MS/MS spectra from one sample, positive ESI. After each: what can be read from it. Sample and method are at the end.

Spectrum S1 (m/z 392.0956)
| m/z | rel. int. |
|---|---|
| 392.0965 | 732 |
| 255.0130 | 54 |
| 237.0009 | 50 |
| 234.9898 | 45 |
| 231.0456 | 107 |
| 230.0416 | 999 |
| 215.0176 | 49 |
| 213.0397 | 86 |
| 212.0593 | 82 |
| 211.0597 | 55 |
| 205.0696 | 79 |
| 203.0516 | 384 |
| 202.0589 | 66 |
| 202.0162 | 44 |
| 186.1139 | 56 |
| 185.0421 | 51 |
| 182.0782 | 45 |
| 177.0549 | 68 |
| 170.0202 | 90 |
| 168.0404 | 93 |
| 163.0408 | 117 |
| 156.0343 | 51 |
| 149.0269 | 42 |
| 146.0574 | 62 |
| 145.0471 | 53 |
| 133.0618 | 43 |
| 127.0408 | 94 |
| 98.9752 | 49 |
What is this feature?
Precursor loses C6H10O5 to 230.0416. Eluted at 0.6 min.

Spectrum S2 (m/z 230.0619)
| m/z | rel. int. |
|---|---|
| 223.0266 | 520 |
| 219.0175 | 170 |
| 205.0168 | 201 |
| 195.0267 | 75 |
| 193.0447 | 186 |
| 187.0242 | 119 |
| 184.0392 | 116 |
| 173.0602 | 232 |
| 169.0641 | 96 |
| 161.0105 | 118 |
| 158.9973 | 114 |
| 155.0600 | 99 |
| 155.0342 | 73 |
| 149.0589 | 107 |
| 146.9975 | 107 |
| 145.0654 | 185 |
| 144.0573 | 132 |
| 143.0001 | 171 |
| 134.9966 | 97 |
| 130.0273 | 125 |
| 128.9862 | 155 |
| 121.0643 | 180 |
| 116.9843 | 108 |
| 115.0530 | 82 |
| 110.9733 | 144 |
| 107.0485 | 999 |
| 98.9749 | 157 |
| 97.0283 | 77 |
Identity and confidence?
Small ions: 155.0342 C7H7O4+. Eluted at 1.5 min.

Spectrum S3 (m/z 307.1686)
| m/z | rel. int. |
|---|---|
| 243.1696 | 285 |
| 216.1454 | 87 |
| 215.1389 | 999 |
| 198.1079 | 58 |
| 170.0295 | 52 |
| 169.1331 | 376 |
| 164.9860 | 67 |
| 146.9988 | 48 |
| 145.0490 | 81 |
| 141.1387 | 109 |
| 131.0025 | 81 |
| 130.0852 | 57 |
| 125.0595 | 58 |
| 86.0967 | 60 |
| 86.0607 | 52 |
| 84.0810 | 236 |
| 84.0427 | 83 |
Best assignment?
Formula candidates: C13H27N2O4S+ (87% of fragment height). Top candidate: [M+H]+ of C13H26N2O4S. If C13H27N2O4S+: fragment formulas: 243.1696 C12H23N2O3+, 215.1389 C10H19N2O3+, 169.1331 C9H17N2O+, 145.0490 C6H9O4+, 141.1387 C8H17N2+, 130.0852 C6H12NO2+, 125.0595 C7H9O2+, 86.0967 C5H12N+, 86.0607 C4H8NO+, 84.0810 C5H10N+. Eluted at 1.1 min.

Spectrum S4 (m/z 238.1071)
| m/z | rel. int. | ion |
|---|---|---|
| 193.1069 | 24 |  |
| 192.1020 | 180 | C11H14NO2+ |
| 164.9850 | 34 |  |
| 149.0135 | 25 |  |
| 147.1003 | 88 |  |
| 147.0431 | 21 |  |
| 146.0963 | 999 | C10H12N+ |
| 144.0797 | 46 | C10H10N+ |
| 134.9961 | 22 |  |
| 131.0721 | 37 |  |
| 130.0634 | 31 |  |
| 129.0690 | 125 | C10H9+ |
| 128.0607 | 40 |  |
| 120.0803 | 104 | C8H10N+ |
| 119.0746 | 74 |  |
| 118.0635 | 59 |  |
| 117.0577 | 36 |  |
| 107.0476 | 36 |  |
| 105.0691 | 70 | C8H9+ |
| 104.0581 | 20 |  |
| 103.0543 | 70 | C8H7+ |
| 91.0542 | 44 | C7H7+ |
| 79.0541 | 30 |  |
Best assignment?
Tentatively 1-carboxyethylphenylalanine, CC(NC(Cc1ccccc1)C(=O)O)C(=O)O or a related isomer (C12H15NO4, [M+H]+). Class: Carboxylic acids and derivatives. Eluted at 0.7 min.
Structure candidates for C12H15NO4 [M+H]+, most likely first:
- 1-carboxyethylphenylalanine, CC(NC(Cc1ccccc1)C(=O)O)C(=O)O: 0.27
- something else: 0.73

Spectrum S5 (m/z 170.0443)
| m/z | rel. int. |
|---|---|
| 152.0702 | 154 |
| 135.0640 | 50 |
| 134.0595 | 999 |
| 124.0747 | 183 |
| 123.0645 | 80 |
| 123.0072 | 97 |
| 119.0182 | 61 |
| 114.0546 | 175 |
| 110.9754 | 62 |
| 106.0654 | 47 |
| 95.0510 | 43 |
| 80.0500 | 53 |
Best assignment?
Small ions: 114.0546 C5H8NO2+, 80.0500 C5H6N+. Eluted at 0.4 min.

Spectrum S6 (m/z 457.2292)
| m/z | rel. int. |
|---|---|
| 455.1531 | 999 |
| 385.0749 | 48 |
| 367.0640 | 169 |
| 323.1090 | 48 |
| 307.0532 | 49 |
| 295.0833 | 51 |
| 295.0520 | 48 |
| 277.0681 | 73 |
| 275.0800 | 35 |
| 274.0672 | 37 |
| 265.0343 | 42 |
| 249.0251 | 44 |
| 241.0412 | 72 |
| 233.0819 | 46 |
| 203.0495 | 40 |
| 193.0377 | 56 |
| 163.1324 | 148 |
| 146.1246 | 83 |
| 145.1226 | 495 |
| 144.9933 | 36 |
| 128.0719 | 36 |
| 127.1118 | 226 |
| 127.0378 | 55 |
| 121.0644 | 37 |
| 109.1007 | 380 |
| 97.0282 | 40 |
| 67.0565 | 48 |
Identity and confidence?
Small ions: 163.1324 C8H19O3+, 145.1226 C8H17O2+, 127.1118 C8H15O+, 109.1007 C8H13+. Eluted at 1.5 min.

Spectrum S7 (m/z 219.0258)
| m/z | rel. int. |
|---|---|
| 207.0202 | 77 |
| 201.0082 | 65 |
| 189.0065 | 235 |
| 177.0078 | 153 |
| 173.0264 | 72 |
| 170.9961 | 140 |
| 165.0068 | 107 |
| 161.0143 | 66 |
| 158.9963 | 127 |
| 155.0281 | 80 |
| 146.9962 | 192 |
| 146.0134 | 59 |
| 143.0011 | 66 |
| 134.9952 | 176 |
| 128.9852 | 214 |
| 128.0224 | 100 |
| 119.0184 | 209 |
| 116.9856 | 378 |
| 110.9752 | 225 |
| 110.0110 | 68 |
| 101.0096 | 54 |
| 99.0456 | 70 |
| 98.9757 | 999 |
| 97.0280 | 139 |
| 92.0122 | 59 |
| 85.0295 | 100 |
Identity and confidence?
Reads as calcium adduct ion (CaC3H12N2O5Na+). Eluted at 0.2 min.

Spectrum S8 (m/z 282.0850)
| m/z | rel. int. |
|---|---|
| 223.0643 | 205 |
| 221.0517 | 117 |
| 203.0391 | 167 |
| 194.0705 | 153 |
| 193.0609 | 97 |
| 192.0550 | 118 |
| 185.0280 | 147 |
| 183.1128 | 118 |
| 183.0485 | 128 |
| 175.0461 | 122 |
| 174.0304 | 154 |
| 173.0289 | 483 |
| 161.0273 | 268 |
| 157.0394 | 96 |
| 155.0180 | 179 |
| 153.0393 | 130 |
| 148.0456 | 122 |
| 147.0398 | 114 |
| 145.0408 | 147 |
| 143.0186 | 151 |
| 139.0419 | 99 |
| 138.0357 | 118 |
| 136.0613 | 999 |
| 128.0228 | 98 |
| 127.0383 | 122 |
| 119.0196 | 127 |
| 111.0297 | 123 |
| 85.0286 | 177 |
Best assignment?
Small ions: 85.0286 C4H5O2+. Eluted at 0.5 min.

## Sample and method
Source given for the study: food metagenome
MS platform: maXis
Study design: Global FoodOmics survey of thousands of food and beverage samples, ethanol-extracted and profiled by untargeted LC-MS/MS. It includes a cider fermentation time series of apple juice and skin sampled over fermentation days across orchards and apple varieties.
Sample metadata: latitude and longitude as deposited: 33.07 N, 116.59 W; method: C18 reverse phase, positive ESI, maXis Impact HD; material: supernatant from fermenting juice; extract: methanol; time: day 2 of fermentation; strain: apple variety Fuji
Dataset: GFOP - Food - Plate1-26;28
